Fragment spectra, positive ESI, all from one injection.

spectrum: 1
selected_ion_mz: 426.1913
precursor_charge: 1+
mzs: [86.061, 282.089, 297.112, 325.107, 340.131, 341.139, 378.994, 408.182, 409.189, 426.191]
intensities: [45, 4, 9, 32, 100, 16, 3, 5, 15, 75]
C24H28NO6+; most likely C24H27NO6 as [M+H]+. No structure assigned. Elutes at 2.1 min.
Annotated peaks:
86.061 = C4H8NO+
325.107 = C19H17O5+
340.131 = C20H20O5+•
341.139 = C20H21O5+ loss of C4H7NO
408.182 = C24H26NO5+ loss of H2O
409.189 = C24H27NO5+•
426.191 = C24H28NO6+ precursor

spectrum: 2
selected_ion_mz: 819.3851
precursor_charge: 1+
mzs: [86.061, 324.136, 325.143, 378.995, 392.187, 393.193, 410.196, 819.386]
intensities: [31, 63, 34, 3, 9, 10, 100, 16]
C48H55N2O10+; most likely C24H27NO5 as [2M+H]+. No structure assigned. Another ion of the same compound would help confirm this. Elutes at 2.2 min.
Annotated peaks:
86.061 = C4H8NO+
392.187 = C24H26NO4+
393.193 = C21H29O7+
410.196 = C21H30O8+•
819.386 = C48H55N2O10+ precursor

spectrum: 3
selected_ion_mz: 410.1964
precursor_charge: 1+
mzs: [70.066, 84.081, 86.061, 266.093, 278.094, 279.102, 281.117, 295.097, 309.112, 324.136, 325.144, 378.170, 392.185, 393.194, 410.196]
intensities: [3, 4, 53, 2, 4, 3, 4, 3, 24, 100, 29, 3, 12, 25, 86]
The ion is C24H28NO5+. Elutes at 2.3 min.

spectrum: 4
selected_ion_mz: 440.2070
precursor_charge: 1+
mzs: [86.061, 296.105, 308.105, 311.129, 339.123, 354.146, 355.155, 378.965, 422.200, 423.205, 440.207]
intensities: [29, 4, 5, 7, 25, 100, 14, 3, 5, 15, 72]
Tentative composition C25H30NO6+. Elutes at 2.5 min.

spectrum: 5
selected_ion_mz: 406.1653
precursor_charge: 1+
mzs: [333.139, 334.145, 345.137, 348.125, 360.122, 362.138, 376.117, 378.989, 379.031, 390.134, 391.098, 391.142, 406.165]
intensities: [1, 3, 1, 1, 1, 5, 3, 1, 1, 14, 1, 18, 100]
Tentative composition C24H24NO5+. Elutes at 2.5 min.

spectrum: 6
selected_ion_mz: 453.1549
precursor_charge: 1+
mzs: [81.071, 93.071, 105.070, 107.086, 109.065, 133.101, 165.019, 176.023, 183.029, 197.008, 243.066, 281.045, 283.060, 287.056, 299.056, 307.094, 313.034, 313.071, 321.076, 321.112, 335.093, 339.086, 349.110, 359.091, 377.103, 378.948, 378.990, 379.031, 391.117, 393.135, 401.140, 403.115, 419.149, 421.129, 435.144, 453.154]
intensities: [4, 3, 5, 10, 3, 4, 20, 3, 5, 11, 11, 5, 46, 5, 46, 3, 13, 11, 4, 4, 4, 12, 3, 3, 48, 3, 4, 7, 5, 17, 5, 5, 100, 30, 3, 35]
Tentative composition C25H25O8+. Elutes at 3.2 min.
Annotated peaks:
105.070 = C8H9+
107.086 = C8H11+
165.019 = C8H5O4+
183.029 = C8H7O5+
197.008 = C8H5O6+
243.066 = C14H11O4+
281.045 = C16H9O5+
287.056 = C15H11O6+
299.056 = C16H11O6+
313.071 = C17H13O6+
377.103 = C22H17O6+ loss of C3H8O2
393.135 = C23H21O6+ loss of C2H4O2
421.129 = C24H21O7+ loss of CH4O
453.154 = C25H25O8+ precursor
Possible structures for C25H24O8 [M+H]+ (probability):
CC1(C)C=Cc2c(cc(O)c3c(=O)c4c(oc23)-c2ccc(O)cc2OC(C(C)(C)OO)C4)O1 10%
not listed 90%

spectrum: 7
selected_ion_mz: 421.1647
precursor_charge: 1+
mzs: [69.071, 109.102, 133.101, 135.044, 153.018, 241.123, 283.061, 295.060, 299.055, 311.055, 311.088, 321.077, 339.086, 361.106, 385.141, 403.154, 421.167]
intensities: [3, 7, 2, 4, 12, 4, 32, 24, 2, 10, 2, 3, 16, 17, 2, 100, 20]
C25H25O6+; most likely C25H24O6 as [M+H]+. No structure assigned. Elutes at 3.2 min.

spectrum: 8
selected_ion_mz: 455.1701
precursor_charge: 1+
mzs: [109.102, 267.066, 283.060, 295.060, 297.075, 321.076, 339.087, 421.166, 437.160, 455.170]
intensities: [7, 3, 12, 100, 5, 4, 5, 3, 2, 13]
Tentative composition C25H27O8+. Elutes at 3.4 min.

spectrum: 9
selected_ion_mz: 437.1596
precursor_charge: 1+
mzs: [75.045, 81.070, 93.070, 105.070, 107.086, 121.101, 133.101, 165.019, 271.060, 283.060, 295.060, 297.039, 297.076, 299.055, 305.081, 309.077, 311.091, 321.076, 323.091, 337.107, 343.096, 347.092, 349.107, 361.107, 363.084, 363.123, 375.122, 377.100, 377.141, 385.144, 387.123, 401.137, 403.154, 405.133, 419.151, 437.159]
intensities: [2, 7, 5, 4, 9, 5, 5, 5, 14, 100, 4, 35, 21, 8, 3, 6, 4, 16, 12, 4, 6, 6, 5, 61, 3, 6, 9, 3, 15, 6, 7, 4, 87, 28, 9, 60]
The ion is C25H25O7+. Elutes at 3.5 min.

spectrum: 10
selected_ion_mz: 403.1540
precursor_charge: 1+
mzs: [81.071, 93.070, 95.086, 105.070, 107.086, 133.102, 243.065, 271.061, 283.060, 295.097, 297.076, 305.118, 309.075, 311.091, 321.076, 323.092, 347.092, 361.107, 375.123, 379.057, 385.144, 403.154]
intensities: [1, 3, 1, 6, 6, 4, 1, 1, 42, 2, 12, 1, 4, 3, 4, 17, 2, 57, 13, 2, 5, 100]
C25H23O5+; most likely C25H22O5 as [M+H]+. No structure assigned. Elutes at 3.6 min.

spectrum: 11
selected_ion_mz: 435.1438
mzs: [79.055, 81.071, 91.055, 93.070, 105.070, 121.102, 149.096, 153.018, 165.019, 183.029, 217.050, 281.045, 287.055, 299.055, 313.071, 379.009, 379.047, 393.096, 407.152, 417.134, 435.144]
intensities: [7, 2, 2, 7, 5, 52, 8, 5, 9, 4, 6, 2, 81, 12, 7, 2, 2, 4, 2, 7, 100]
C25H23O7+; most likely C25H22O7 as [M+H]+. No structure assigned. Elutes at 3.6 min.

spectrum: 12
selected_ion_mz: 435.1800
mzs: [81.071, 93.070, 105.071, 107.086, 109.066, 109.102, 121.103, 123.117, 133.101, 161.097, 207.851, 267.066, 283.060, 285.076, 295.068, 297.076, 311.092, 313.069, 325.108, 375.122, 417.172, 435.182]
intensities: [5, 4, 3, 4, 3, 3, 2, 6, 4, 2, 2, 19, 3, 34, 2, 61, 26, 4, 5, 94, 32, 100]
Neutral losses: H2O to 417.172. Tentative formulas, best first: C21H28ClN4O4+ 0.23. Elutes at 3.7 min.

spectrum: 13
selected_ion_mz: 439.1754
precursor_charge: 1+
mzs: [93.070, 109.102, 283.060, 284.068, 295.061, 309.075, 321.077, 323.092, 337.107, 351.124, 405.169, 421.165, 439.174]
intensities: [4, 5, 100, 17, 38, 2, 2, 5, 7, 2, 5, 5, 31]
C25H27O7+; most likely C25H26O7 as [M+H]+. No structure assigned. Elutes at 3.8 min.

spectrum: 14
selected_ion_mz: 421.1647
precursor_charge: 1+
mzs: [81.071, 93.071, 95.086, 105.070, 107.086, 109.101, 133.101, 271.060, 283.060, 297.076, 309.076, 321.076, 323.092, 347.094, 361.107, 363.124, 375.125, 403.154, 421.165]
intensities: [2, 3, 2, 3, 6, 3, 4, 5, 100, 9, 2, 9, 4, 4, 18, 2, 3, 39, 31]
C25H25O6+; most likely C25H24O6 as [M+H]+. No structure assigned. Elutes at 3.9 min.

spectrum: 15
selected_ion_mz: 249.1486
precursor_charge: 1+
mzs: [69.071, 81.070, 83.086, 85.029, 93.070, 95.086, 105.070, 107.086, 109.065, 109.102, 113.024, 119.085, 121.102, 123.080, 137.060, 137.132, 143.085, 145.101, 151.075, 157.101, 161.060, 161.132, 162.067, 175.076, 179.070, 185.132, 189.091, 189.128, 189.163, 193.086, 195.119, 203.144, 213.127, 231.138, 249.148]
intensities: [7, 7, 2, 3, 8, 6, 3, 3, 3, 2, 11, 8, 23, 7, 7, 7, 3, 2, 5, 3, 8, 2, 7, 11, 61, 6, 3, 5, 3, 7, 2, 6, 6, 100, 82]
C15H21O3+; most likely C15H20O3 as [M+H]+. No structure assigned. Elutes at 3.9 min.
Annotated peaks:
69.071 = C5H9+
81.070 = C6H9+
93.070 = C7H9+
95.086 = C7H11+
113.024 = C5H5O3+
119.085 = C9H11+
123.080 = C8H11O+
137.060 = C8H9O2+
137.132 = C10H17+
151.075 = C9H11O2+ loss of C6H10O
161.060 = C10H9O2+ loss of C5H12O
175.076 = C11H11O2+ loss of C4H10O
179.070 = C10H11O3+ loss of C5H10
185.132 = C14H17+ loss of CH2O2 + H2O
189.128 = C13H17O+ loss of C2H4O2
193.086 = C11H13O3+ loss of C4H8
203.144 = C14H19O+ loss of CH2O2
231.138 = C15H19O2+ loss of H2O
249.148 = C15H21O3+ precursor

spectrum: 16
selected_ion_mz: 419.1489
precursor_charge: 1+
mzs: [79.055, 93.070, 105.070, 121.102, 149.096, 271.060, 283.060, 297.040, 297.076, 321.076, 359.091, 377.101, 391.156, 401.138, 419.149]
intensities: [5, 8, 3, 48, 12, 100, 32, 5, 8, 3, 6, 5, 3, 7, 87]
The ion is C25H23O6+. Elutes at 3.9 min.

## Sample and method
Source: Ficus racemosa
Instrument: Q Exactive
Sample: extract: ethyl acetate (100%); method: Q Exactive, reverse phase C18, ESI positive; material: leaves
Dataset: sdiv ecometabolomics toydataset
